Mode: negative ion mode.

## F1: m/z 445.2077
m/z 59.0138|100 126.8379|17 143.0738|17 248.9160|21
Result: Ion formula probably C21H33O10-. This scan alone may not settle the call. Estimated probability 0.73. The spectrum may be mixed. Observed at 206 s. Collision energy 30.
Peak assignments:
59.0138: C2H3O2-

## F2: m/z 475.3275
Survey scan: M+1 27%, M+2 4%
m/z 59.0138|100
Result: Ion formula probably C25H47O8-. This scan alone may not settle the call. Estimated probability 0.82. Observed at 207 s. Collision energy 30.
Peak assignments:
59.0138: C2H3O2-

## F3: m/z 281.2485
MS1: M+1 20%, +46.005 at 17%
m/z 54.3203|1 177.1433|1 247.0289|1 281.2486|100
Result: Ion formula probably C18H33O2-. This scan alone may not settle the call. Observed at 207 s. Collision energy 30.

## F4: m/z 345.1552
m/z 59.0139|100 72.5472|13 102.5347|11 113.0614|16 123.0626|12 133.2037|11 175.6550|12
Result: Ion formula probably C16H25O8-. Estimated probability 0.89. The spectrum may be mixed. Observed at 207 s. Collision energy 30.
Peak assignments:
113.0614: C6H9O2-
59.0139: C2H3O2-

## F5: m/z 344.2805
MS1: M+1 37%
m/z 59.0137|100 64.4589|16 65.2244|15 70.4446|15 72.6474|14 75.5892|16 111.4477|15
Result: The ion is C19H38NO4-. This scan alone may not settle the call. Estimated probability 0.98. Observed at 207 s. Collision energy 30.
Peak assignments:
59.0137: C2H3O2-

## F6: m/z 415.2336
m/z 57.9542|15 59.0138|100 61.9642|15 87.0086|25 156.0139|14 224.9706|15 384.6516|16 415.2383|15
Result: The ion is C21H35O8-. This scan alone may not settle the call. Estimated probability 0.92. The spectrum may be mixed. Observed at 208 s. Collision energy 30.
Peak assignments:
415.2383: C21H35O8- (precursor)
87.0086: C3H3O3-
59.0138: C2H3O2-

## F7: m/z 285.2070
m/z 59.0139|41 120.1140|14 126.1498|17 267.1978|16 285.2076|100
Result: C16H29O4-; most likely C16H30O4 as [M-H]-. No structure assigned. The spectrum may be mixed. Observed at 208 s. Collision energy 30.

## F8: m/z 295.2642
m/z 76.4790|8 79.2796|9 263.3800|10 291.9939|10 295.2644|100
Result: The ion is C19H35O2-. This scan alone may not settle the call. The spectrum may be mixed. Observed at 208 s. Collision energy 30.

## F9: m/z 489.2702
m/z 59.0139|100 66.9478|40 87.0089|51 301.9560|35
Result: Ion formula probably C24H41O10-. Another ion of the same compound would help confirm this. Estimated probability 0.77. The spectrum may be mixed. Observed at 208 s. Collision energy 30.
Peak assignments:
87.0089: C3H3O3-
59.0139: C2H3O2-

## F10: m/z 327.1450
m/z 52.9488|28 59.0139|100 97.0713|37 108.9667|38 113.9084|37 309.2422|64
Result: Ion formula probably C16H23O7-. This scan alone may not settle the call. The spectrum may be mixed. Observed at 208 s. Collision energy 30.

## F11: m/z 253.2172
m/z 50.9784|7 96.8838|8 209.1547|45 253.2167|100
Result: Ion formula probably C16H29O2-. Possibly formed in the source. Estimated probability 0.89. The spectrum may be mixed. Observed at 209 s. Collision energy 30.
Peak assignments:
253.2167: C16H29O2- (precursor)
209.1547: C13H21O2- (C3H8 lost)

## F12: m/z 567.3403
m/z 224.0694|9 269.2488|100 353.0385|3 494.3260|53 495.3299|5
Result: Formula candidates: C26H52N2O9P- (64% of fragment height). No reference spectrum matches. The spectrum may be mixed. Observed at 209 s. Collision energy 30.

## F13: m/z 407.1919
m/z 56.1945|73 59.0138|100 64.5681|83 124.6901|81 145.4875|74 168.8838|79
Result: The ion is C18H31O10-. This scan alone may not settle the call. Some main peaks are unassigned, so the spectrum may be mixed. The spectrum may be mixed. Observed at 209 s. Collision energy 30.

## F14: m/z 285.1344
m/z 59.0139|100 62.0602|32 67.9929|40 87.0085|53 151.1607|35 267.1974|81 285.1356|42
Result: Ion formula probably C14H21O6-. This scan alone may not settle the call. The spectrum may be mixed. Observed at 209 s. Collision energy 30.

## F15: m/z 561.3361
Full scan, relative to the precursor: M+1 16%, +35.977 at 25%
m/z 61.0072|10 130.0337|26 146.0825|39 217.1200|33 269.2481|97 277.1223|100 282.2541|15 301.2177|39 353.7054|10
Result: Ion formula probably C31H49N2O5S-. Estimated probability 0.64. Observed at 209 s. Collision energy 30.
Chance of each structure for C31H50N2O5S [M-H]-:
0.28 CCC=CCC=CCC=CCC=CCC=CCCCC(=O)OCC(C)(C)C(O)C(=O)NCCC(=O)NCCS
0.07 CCC=CCC=CCC=CCC=CCC=CCCCC(=O)SCCNC(=O)CCNC(=O)C(O)C(C)(C)CO (in silico)
0.65 none of these
Peak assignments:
301.2177: C20H29O2-
277.1223: C11H21N2O4S-
269.2481: C17H33O2-
217.1200: C9H17N2O4-
146.0825: C6H12NO3-
130.0337: C5H8NOS-

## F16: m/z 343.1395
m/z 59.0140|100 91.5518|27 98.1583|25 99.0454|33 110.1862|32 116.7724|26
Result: The ion is C16H23O8-. This scan alone may not settle the call. Estimated probability 0.96. The spectrum may be mixed. Observed at 209 s. Collision energy 30.
Peak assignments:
99.0454: C5H7O2-
59.0140: C2H3O2-

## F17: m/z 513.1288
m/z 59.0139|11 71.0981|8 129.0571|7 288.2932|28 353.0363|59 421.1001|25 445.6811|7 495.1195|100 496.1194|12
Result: Mass differences fit H2O to 495.1195. No formula scored well. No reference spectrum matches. The spectrum may be mixed. Observed at 210 s. Collision energy 30.

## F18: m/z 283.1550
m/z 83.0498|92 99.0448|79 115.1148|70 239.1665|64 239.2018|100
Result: Ion formula probably C15H23O5-. The spectrum may be mixed. Observed at 210 s. Collision energy 30.

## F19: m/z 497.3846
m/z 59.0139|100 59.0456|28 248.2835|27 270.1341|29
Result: Ion formula probably C29H53O6-. Another ion of the same compound would help confirm this. Estimated probability 0.61. The spectrum may be mixed. Observed at 210 s. Collision energy 30.
Peak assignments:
59.0139: C2H3O2-

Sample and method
Source: Caenorhabditis elegans
Instrument: Thermo Orbitrap ID-X Tribrid
Material: whole worms (day 1 adults)
Genotype: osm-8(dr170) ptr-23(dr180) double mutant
Time: day 1 adult
Method: negative mode lipidomics, C18
Medium: NGM plates with OP50, 51 mM NaCl
Run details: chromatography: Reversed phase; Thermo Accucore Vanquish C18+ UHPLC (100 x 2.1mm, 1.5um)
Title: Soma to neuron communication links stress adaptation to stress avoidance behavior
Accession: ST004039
